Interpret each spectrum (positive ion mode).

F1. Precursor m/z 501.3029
- [86.0965, 1000] C5H12N+
- [200.1028, 249] C8H14N3O3+
- [72.0810, 229] C4H10N+
- [70.0654, 229] C4H8N+
- [201.0870, 199] C8H13N2O4+
- [129.1021, 155] C6H13N2O+
- [218.1140, 153] C8H16N3O4+
- [242.1494, 148] C11H20N3O3+
- [171.1128, 142] C8H15N2O2+
- [84.0445, 128] C4H6NO+
- [143.1180, 104] C7H15N2O+
- [84.0807, 99] C5H10N+
- [101.0710, 97] C4H9N2O+
- [131.1179, 92] C6H15N2O+
- [331.1971, 62] C14H27N4O5+
- [157.1337, 60] C8H17N2O+
- [87.1000, 56]
- [110.0714, 53] C5H8N3+
- [90.0549, 49] C3H8NO2+
- [185.1289, 45] C9H17N2O2+
- [284.1972, 44] C14H26N3O3+
- [83.0606, 28]
-> Ion C22H41N6O7+, likely [M+H]+ of C22H40N6O7; structure open. (p = 0.73). Retention time: 2.2 min.

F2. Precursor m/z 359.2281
- [72.0810, 1000] C4H10N+
- [86.0965, 433] C5H12N+
- [70.0654, 290] C4H8N+
- [228.1344, 240] C10H18N3O3+
- [117.1022, 231] C5H13N2O+
- [129.1022, 199] C6H13N2O+
- [84.0808, 198] C5H10N+
- [242.1500, 134] C11H20N3O3+
- [211.1071, 123] C10H15N2O3+
- [84.0443, 110] C4H6NO+
- [243.1336, 103] C11H19N2O4+
- [110.0713, 67] C5H8N3+
- [120.0807, 63] C8H10N+
- [197.1284, 56] C10H17N2O2+
- [194.0814, 56] C10H12NO3+
- [132.1020, 51] C6H14NO2+
- [55.0546, 37]
- [101.0712, 23]
- [136.0755, 21]
- [60.0448, 21]
- [183.1121, 20]
- [56.0499, 20]
-> Tentatively Leu-Gln-Val, CC(C)CC(N)C(=O)NC(CCC(N)=O)C(=O)NC(C(=O)O)C(C)C or a related isomer (C16H30N4O5, [M+H]+). (p = 0.52). Retention time: 2.2 min.
Structure candidates for C16H30N4O5 [M+H]+, most likely first: Leu-Gln-Val, CC(C)CC(N)C(=O)NC(CCC(N)=O)C(=O)NC(C(=O)O)C(C)C 0.07 | Val-Gln-Ile, CCC(C)C(NC(=O)C(CCC(N)=O)NC(=O)C(N)C(C)C)C(=O)O 0.05 | Val-Gln-Leu, CC(C)CC(NC(=O)C(CCC(N)=O)NC(=O)C(N)C(C)C)C(=O)O 0.04 | none of these 0.84

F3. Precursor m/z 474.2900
- [86.0965, 1000] C5H12N+
- [147.0763, 443] C5H11N2O3+
- [70.0654, 302] C4H8N+
- [129.1022, 273] C6H13N2O+
- [72.0811, 237] C4H10N+
- [84.0809, 209] C5H10N+
- [130.0500, 194] C5H8NO3+
- [260.1605, 146] C11H22N3O4+
- [110.0713, 135] C5H8N3+
- [84.0445, 131] C4H6NO+
- [197.1280, 107] C10H17N2O2+
- [187.1443, 94] C9H19N2O2+
- [215.1395, 77] C10H19N2O3+
- [120.0807, 57] C8H10N+
- [310.2106, 56]
- [136.0758, 37]
- [104.0527, 34]
- [74.0603, 33]
- [101.0705, 31]
- [156.0767, 27]
- [247.1118, 27]
- [87.0998, 24]
-> Ion C21H40N5O7+, likely [M+H]+ of C21H39N5O7; structure open. (p = 0.84). Retention time: 2.2 min.
Structure candidates for C21H39N5O7 [M+H]+, most likely first: CC(C)CC(N)C(=O)NC(CC(=O)O)C(=O)NC(CCCCN)C(=O)NC(C(=O)O)C(C)C (in silico) 0.05 | CC(C)CC(N)C(=O)NC(CC(=O)O)C(=O)NC(C(=O)NC(CCCCN)C(=O)O)C(C)C (in silico) 0.05 | none of these 0.90

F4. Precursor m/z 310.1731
- [310.1731, 1000] precursor
- [120.0809, 218] C8H10N+
- [70.0655, 193] C4H8N+
- [72.0810, 180] C4H10N+
- [86.0965, 177] C5H12N+
- [84.0809, 173] C5H10N+
- [251.0908, 148]
- [129.1024, 129] C6H13N2O+
- [110.0711, 85] C5H8N3+
- [84.0444, 55] C4H6NO+
- [136.0756, 23] C8H10NO+
- [162.0760, 21] C6H12NO4+
- [115.0863, 17] C5H11N2O+
- [121.0838, 14]
- [251.1136, 14]
- [112.0870, 14] C5H10N3+
- [102.0548, 12] C4H8NO2+
- [259.8068, 12]
- [253.1663, 11]
- [91.0541, 11] C7H7+
- [197.0894, 11] C7H14N2NaO3+
- [144.0655, 11] C6H10NO3+
-> Tentative composition C13H25N3NaO4+. (p = 0.51). Retention time: 2.2 min.

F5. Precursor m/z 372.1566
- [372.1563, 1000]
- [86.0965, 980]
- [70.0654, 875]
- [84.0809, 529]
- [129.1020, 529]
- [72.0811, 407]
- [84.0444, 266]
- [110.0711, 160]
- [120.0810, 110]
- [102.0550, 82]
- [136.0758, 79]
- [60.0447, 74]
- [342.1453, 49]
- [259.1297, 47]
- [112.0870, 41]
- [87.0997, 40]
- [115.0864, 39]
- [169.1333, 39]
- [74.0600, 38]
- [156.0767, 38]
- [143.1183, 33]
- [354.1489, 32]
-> Fragments with one fitting formula: 136.0758 C8H10NO+, 129.1020 C6H13N2O+, 120.0810 C8H10N+, 110.0711 C5H8N3+, 102.0550 C4H8NO2+, 86.0965 C5H12N+, 84.0809 C5H10N+, 84.0444 C4H6NO+, 72.0811 C4H10N+, 70.0654 C4H8N+, 60.0447 C2H6NO+. Retention time: 2.2 min.

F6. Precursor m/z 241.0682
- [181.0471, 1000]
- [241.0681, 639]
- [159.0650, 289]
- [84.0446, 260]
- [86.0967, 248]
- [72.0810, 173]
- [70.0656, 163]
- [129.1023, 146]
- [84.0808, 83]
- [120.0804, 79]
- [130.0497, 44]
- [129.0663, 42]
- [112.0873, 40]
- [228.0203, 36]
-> Losses from the precursor: C2H4O2 to 181.0471. Fragments with one fitting formula: 120.0804 C8H10N+, 84.0446 C4H6NO+, 70.0656 C4H8N+. Retention time: 2.2 min.

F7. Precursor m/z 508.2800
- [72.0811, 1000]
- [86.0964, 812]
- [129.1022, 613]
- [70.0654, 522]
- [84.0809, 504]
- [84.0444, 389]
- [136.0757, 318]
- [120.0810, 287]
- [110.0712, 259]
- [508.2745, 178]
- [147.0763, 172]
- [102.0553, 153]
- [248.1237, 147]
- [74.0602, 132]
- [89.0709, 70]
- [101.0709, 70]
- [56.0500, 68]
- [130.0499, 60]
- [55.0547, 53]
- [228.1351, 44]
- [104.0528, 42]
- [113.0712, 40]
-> Fragments with one fitting formula: 147.0763 C5H11N2O3+, 136.0757 C8H10NO+, 130.0499 C5H8NO3+, 129.1022 C6H13N2O+, 120.0810 C8H10N+, 110.0712 C5H8N3+, 102.0553 C4H8NO2+, 101.0709 C4H9N2O+, 89.0709 C3H9N2O+, 86.0964 C5H12N+, 84.0809 C5H10N+, 84.0444 C4H6NO+, 74.0602 C3H8NO+, 72.0811 C4H10N+, 70.0654 C4H8N+, 56.0500 C3H6N+, 55.0547 C4H7+. Tentative formulas, best first: C29H38N3O5+ (98% of fragment height). Retention time: 2.2 min.

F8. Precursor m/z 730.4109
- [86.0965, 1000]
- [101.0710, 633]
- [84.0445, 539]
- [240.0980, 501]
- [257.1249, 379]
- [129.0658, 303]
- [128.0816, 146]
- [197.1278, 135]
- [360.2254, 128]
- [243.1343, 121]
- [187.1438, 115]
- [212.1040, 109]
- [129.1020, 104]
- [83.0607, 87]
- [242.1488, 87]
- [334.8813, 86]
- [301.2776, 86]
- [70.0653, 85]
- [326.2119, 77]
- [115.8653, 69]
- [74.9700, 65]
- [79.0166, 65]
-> Fragments with one fitting formula: 129.1020 C6H13N2O+, 129.0658 C5H9N2O2+, 128.0816 C5H10N3O+, 101.0710 C4H9N2O+, 86.0965 C5H12N+, 84.0445 C4H6NO+, 83.0607 C4H7N2+, 70.0653 C4H8N+. Tentative formulas, best first: C35H60N3O13+ (90% of fragment height). Retention time: 2.3 min.

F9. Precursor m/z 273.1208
- [273.1208, 1000] precursor
- [120.0807, 318] C8H10N+
- [86.0965, 214] C5H12N+
- [110.0713, 124]
- [84.0809, 123] C5H10N+
- [70.0655, 82] C4H8N+
- [72.0811, 82] C4H10N+
- [129.1023, 82] C6H13N2O+
- [249.0977, 47]
- [221.1036, 44]
- [103.0544, 38] C8H7+
- [84.0444, 37] C4H6NO+
- [121.0845, 17]
- [175.1183, 13]
- [250.1033, 11]
- [69.0702, 10]
- [210.0853, 10]
- [97.0649, 10]
- [130.0865, 10]
- [250.1370, 9]
- [124.0970, 9]
-> Tentatively COC(=O)C(Cc1ccccc1)NC(=O)C(C)N or a related isomer (C13H18N2O3, [M+Na]+). Class: Carboxylic acids and derivatives. Another ion of the same compound would help confirm this. (p = 0.53). Retention time: 2.3 min.

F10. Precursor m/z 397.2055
- [397.2061, 1000] precursor
- [86.0965, 399] C5H12N+
- [70.0654, 374] C4H8N+
- [84.0809, 302] C5H10N+
- [129.1021, 266] C6H13N2O+
- [353.1799, 254] C14H26N4NaO5+ (loss of C2H4O)
- [72.0811, 241] C4H10N+
- [110.0713, 155] C5H8N3+
- [120.0808, 129] C8H10N+
- [84.0445, 121] C4H6NO+
- [136.0760, 73] C8H10NO+
- [379.1966, 50] C16H28N4NaO5+ (loss of H2O)
- [123.0529, 47] C4H8N2NaO+
- [60.0447, 47] C2H6NO+
- [74.0602, 45] C3H8NO+
- [88.0393, 45] C3H6NO2+
- [296.1588, 44] C12H23N3NaO4+
- [56.0498, 43] C3H6N+
- [335.1691, 40] C14H24N4NaO4+ (loss of C2H6O2)
- [102.0551, 39] C4H8NO2+
- [87.0994, 34]
- [69.0701, 22] C5H9+
-> Tentative composition C16H30N4NaO6+. (p = 0.62). Retention time: 2.3 min.

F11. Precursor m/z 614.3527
- [70.0654, 1000] C4H8N+
- [187.1078, 909] C8H15N2O3+
- [86.0965, 869] C5H12N+
- [129.1023, 824] C6H13N2O+
- [274.1394, 472] C11H20N3O5+
- [72.0811, 380] C4H10N+
- [84.0809, 365] C5H10N+
- [242.1505, 292] C11H20N3O3+
- [185.0919, 270] C8H13N2O3+
- [157.0973, 244] C7H13N2O2+
- [185.1284, 239] C9H17N2O2+
- [157.1337, 201] C8H17N2O+
- [84.0446, 198] C4H6NO+
- [110.0716, 193] C5H8N3+
- [244.1300, 96]
- [313.2233, 84] C15H29N4O3+
- [129.0659, 83] C5H9N2O2+
- [228.1353, 70]
- [311.1712, 68]
- [297.1592, 57] C18H21N2O2+
- [104.0526, 56]
- [56.0499, 54] C3H6N+
-> Ion C27H48N7O9+, likely [M+H]+ of C27H47N7O9; structure open. (p = 0.85). Retention time: 2.3 min.
Structure candidates for C27H47N7O9 [M+H]+, most likely first: CC(C)CC(N)C(=O)NC(C)C(=O)NCC(=O)NC(C(=O)NC(CO)C(=O)N1CCCC1C(=O)NC(C)C(=O)O)C(C)C (in silico) 0.11 | none of these 0.89

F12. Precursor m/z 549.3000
- [70.0654, 1000] C4H8N+
- [129.1023, 986] C6H13N2O+
- [84.0810, 438] C5H10N+
- [86.0965, 348] C5H12N+
- [72.0810, 318] C4H10N+
- [186.1236, 297] C8H16N3O2+
- [549.3010, 261] precursor
- [110.0715, 236] C5H8N3+
- [283.1747, 211]
- [84.0445, 188] C4H6NO+
- [384.2241, 119] C17H30N5O5+
- [101.0712, 113] C4H9N2O+
- [155.0816, 110] C7H11N2O2+
- [120.0808, 65] C8H10N+
- [136.0762, 51] C8H10NO+
- [102.0548, 50] C4H8NO2+
- [130.0498, 42] C5H8NO3+
- [127.0866, 34]
- [173.1288, 34]
- [74.0603, 34]
- [130.1058, 34]
- [366.1233, 33]
-> Tentative composition C24H42N6NaO7+. Another ion of the same compound would help confirm this. (p = 0.72). Retention time: 2.3 min.

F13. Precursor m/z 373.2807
- [129.1022, 1000] C6H13N2O+
- [86.0965, 452] C5H12N+
- [84.0809, 387] C5H10N+
- [72.0811, 280] C4H10N+
- [70.0654, 206] C4H8N+
- [120.0808, 150] C8H10N+
- [84.0445, 100] C4H6NO+
- [110.0711, 81] C5H8N3+
- [228.1709, 56] C11H22N3O2+
- [274.2130, 51] C13H28N3O3+ (loss of C5H9NO)
- [136.0760, 49] C8H10NO+
- [130.1059, 40]
- [102.0549, 38]
- [373.2808, 32] precursor
- [69.0701, 31]
- [56.0499, 30]
- [183.1494, 28]
- [87.0998, 28]
- [55.0547, 28]
- [60.0448, 28]
- [74.0602, 25]
- [260.1975, 24]
-> Tentatively Lys-Ile-Leu, CCC(C)C(NC(=O)C(N)CCCCN)C(=O)NC(CC(C)C)C(=O)O or a related isomer (C18H36N4O4, [M+H]+). (p = 0.52). Retention time: 2.4 min.

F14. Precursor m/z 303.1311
- [303.1310, 1000] precursor
- [72.0810, 569] C4H10N+
- [259.1051, 443] C12H16N2NaO3+ (loss of C2H4O)
- [86.0965, 416] C5H12N+
- [70.0654, 409] C4H8N+
- [202.0840, 350] C10H13NNaO2+
- [84.0809, 324] C5H10N+
- [129.1021, 306] C6H13N2O+
- [227.0791, 272] C11H12N2NaO2+ (loss of C3H8O2)
- [110.0713, 263]
- [188.0706, 251] C11H10NO2+
- [120.0809, 213] C8H10N+
- [205.0971, 194] C11H13N2O2+ (loss of C3H7NaO2)
- [159.0916, 80] C10H11N2+
- [143.1175, 62] C7H15N2O+
- [84.0445, 61] C4H6NO+
- [170.0598, 34] C11H8NO+
- [74.0603, 33] C3H8NO+
- [159.0654, 30] C7H11O4+
- [56.0500, 27] C3H6N+
- [115.0868, 27] C5H11N2O+
- [130.0859, 27] C6H12NO2+
-> Ion C14H20N2NaO4+, likely [M+Na]+ of C14H20N2O4; structure open. (p = 0.80). Retention time: 2.4 min.
Structure candidates for C14H20N2O4 [M+Na]+, most likely first: COC(=O)C(Cc1ccccc1)NC(=O)C(N)C(C)O (in silico) 0.17 | none of these 0.83

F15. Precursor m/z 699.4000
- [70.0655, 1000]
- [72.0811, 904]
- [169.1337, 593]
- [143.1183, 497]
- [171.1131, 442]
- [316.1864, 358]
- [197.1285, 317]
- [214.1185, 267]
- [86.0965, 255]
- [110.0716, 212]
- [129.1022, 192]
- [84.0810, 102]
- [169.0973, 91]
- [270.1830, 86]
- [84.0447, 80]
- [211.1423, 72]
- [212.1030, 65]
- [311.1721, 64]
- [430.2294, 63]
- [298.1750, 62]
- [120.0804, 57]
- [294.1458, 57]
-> Fragments with one fitting formula: 171.1131 C8H15N2O2+, 169.1337 C9H17N2O+, 169.0973 C8H13N2O2+, 143.1183 C7H15N2O+, 129.1022 C6H13N2O+, 120.0804 C8H10N+, 110.0716 C5H8N3+, 86.0965 C5H12N+, 84.0810 C5H10N+, 84.0447 C4H6NO+, 72.0811 C4H10N+, 70.0655 C4H8N+. Retention time: 2.4 min.

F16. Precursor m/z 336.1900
- [72.0811, 1000] C4H10N+
- [86.0965, 606] C5H12N+
- [143.1180, 603] C7H15N2O+
- [70.0655, 446] C4H8N+
- [120.0808, 443] C8H10N+
- [84.0809, 414] C5H10N+
- [129.1022, 326] C6H13N2O+
- [166.0862, 311] C9H12NO2+
- [171.1126, 247] C8H15N2O2+
- [110.0713, 213] C5H8N3+
- [336.1887, 179] precursor
- [207.0655, 169] C11H11O4+
- [136.0756, 144] C8H10NO+
- [84.0445, 107] C4H6NO+
- [237.1232, 103] C12H17N2O3+ (loss of C5H9NO)
- [55.0547, 62] C4H7+
- [60.0449, 33]
- [115.0870, 31]
- [175.0391, 29]
- [56.0499, 25]
- [69.0702, 25]
- [112.0867, 25]
-> Ion C17H26N3O4+, likely [M+H]+ of C17H25N3O4; structure open. This scan alone may not settle the call. (p = 0.84). Retention time: 2.4 min.
Structure candidates for C17H25N3O4 [M+H]+, most likely first: Val-Ala-Phe, CC(NC(=O)C(N)C(C)C)C(=O)NC(Cc1ccccc1)C(=O)O 0.28 | Ala-Val-Phe, CC(N)C(=O)NC(C(=O)NC(Cc1ccccc1)C(=O)O)C(C)C 0.09 | Gly-Leu-Phe, CC(C)CC(NC(=O)CN)C(=O)NC(Cc1ccccc1)C(=O)O 0.04 | none of these 0.59

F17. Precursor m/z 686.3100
- [70.0654, 1000] C4H8N+
- [129.1021, 472] C6H13N2O+
- [84.0809, 464] C5H10N+
- [86.0966, 378] C5H12N+
- [72.0810, 279] C4H10N+
- [141.1023, 206] C7H13N2O+
- [169.0961, 146] C6H11N5O+•
- [84.0446, 110] C4H6NO+
- [258.1449, 83] C11H20N3O4+
- [104.0529, 66]
- [686.3049, 66] precursor
- [110.0710, 65] C5H8N3+
- [314.1732, 65]
- [101.0711, 64] C4H9N2O+
- [217.1192, 61]
- [309.3640, 56]
- [480.4096, 55]
- [526.3681, 53]
- [129.0661, 50] C5H9N2O2+
- [183.1492, 47] C10H19N2O+
- [311.8968, 44]
- [60.0142, 37]
-> Ion C30H45N7NaO10+, likely [M+Na]+ of C30H45N7O10; structure open. Another ion of the same compound would help confirm this. (p = 0.79). Retention time: 2.4 min.

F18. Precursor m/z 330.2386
- [72.0810, 1000] C4H10N+
- [171.1492, 563] C9H19N2O+
- [86.0966, 303] C5H12N+
- [70.0654, 293] C4H8N+
- [136.0757, 227] C8H10NO+
- [199.1439, 169] C10H19N2O2+
- [120.0808, 169] C8H10N+
- [84.0808, 148] C5H10N+
- [129.1022, 127] C6H13N2O+
- [110.0714, 59] C5H8N3+
- [231.1714, 56]
- [185.1650, 55] C10H21N2O+
- [84.0442, 44] C4H6NO+
- [137.0792, 43]
- [55.0547, 39]
- [157.0973, 37]
- [132.1019, 33]
- [74.0602, 27]
- [172.1531, 25]
-> Ion C16H32N3O4+, likely [M+H]+ of C16H31N3O4; structure open. (p = 0.99). Retention time: 2.5 min.
Structure candidates for C16H31N3O4 [M+H]+, most likely first: Val-Val-Ile, CCC(C)C(NC(=O)C(NC(=O)C(N)C(C)C)C(C)C)C(=O)O 0.11 | none of these 0.89

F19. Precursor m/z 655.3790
- [70.0655, 1000] C4H8N+
- [86.0965, 814] C5H12N+
- [187.1076, 467] C8H15N2O3+
- [72.0811, 412] C4H10N+
- [183.1496, 275] C10H19N2O+
- [240.0967, 253] C8H12N6O3+•
- [239.1142, 250] C10H15N4O3+
- [84.0809, 250] C5H10N+
- [353.1823, 231]
- [129.1023, 225] C6H13N2O+
- [129.0659, 220] C5H9N2O2+
- [185.1286, 219] C9H17N2O2+
- [211.1441, 202] C11H19N2O2+
- [84.0445, 200] C4H6NO+
- [146.0930, 188] C5H12N3O2+
- [110.0714, 173] C5H8N3+
- [101.0710, 167] C4H9N2O+
- [325.1870, 156]
- [370.2092, 149] C16H28N5O5+
- [257.1250, 143]
- [136.0759, 89] C8H10NO+
- [128.0821, 81] C5H10N3O+
-> Tentative composition C29H51N8O9+. (p = 0.69). Retention time: 2.5 min.

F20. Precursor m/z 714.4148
- [86.0966, 1000] C5H12N+
- [70.0655, 382] C4H8N+
- [147.0766, 317] C5H11N2O3+
- [72.0811, 246] C4H10N+
- [185.1642, 217] C10H21N2O+
- [110.0715, 183] C5H8N3+
- [213.1598, 160] C11H21N2O2+
- [129.1024, 152] C6H13N2O+
- [101.0712, 113] C4H9N2O+
- [84.0446, 111] C4H6NO+
- [143.1180, 108] C7H15N2O+
- [84.0811, 108] C5H10N+
- [130.0497, 107] C5H8NO3+
- [341.2200, 104] C17H25N8+
- [242.1511, 101]
- [261.1190, 67] C9H17N4O5+
- [228.1355, 60]
- [204.0987, 55]
- [502.2644, 46] C24H40NO10+
- [171.1126, 46] C8H15N2O2+
- [313.2246, 45]
- [426.3062, 40]
-> Tentative composition C31H56N9O10+. (p = 0.69). Retention time: 2.5 min.

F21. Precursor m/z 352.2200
- [86.0965, 1000] C5H12N+
- [352.2216, 909] precursor
- [70.0655, 793] C4H8N+
- [72.0811, 725] C4H10N+
- [84.0810, 722] C5H10N+
- [129.1023, 689] C6H13N2O+
- [239.1367, 480] C10H20N2NaO3+
- [120.0808, 427] C8H10N+
- [110.0713, 273] C5H8N3+
- [136.0758, 256] C8H10NO+
- [84.0444, 173] C4H6NO+
- [154.0842, 172] C6H13NNaO2+
- [166.0862, 144] C9H12NO2+
- [60.0449, 141] C2H6NO+
- [159.1129, 134] C7H15N2O2+
- [56.0500, 128] C3H6N+
- [104.0526, 111]
- [187.1078, 90] C8H15N2O3+
- [74.0602, 88] C3H8NO+
- [87.0998, 79]
- [253.1190, 75]
- [150.0527, 72] C6H9NNaO2+
-> Ion C16H31N3NaO4+, likely [M+Na]+ of C16H31N3O4; structure open. (p = 0.73). Retention time: 2.5 min.
Structure candidates for C16H31N3O4 [M+Na]+, most likely first: Val-Val-Ile, CCC(C)C(NC(=O)C(NC(=O)C(N)C(C)C)C(C)C)C(=O)O 0.10 | Val-Val-Leu, CC(C)CC(NC(=O)C(NC(=O)C(N)C(C)C)C(C)C)C(=O)O 0.03 | none of these 0.87

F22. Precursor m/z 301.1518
- [301.1520, 1000] precursor
- [70.0655, 766] C4H8N+
- [188.0684, 741] C9H11NNaO2+
- [86.0966, 539] C5H12N+
- [84.0809, 396] C5H10N+
- [129.1023, 382] C6H13N2O+
- [72.0811, 365] C4H10N+
- [120.0810, 161] C8H10N+
- [159.0921, 112] C10H11N2+
- [110.0713, 111]
- [253.1651, 81]
- [84.0445, 72] C4H6NO+
- [173.1285, 69] C8H17N2O2+
- [170.0603, 56]
- [56.0499, 36] C3H6N+
- [74.0602, 33] C3H8NO+
- [136.0759, 32] C8H10NO+
- [171.1129, 31] C8H15N2O2+
- [127.0865, 30]
- [115.0864, 29]
- [154.0838, 29]
- [112.0868, 27]
-> Ion C15H22N2NaO3+, likely [M+Na]+ of C15H22N2O3; structure open. Class: Carboxylic acids and derivatives. (p = 0.80). Retention time: 2.5 min.
Structure candidates for C15H22N2O3 [M+Na]+, most likely first: H-Leu-Phe-OH, CC(C)CC(N)C(=O)NC(Cc1ccccc1)C(=O)O 0.06 | H-Ile-Phe, CCC(C)C(N)C(=O)NC(Cc1ccccc1)C(=O)O 0.05 | Phenylalanylisoleucine, CCC(C)C(NC(=O)C(N)Cc1ccccc1)C(=O)O 0.05 | H-Phe-Leu-OH, CC(C)CC(NC(=O)C(N)Cc1ccccc1)C(=O)O 0.03 | none of these 0.81

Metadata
Organism or sample type: Mus musculus
MS platform: Q Exactive
Material: stomach
Extract: methanol-water (1:1)
Method: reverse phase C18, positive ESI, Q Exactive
Project: ABX 3D Mouse Plates 1-16
Keywords: 3DMouse
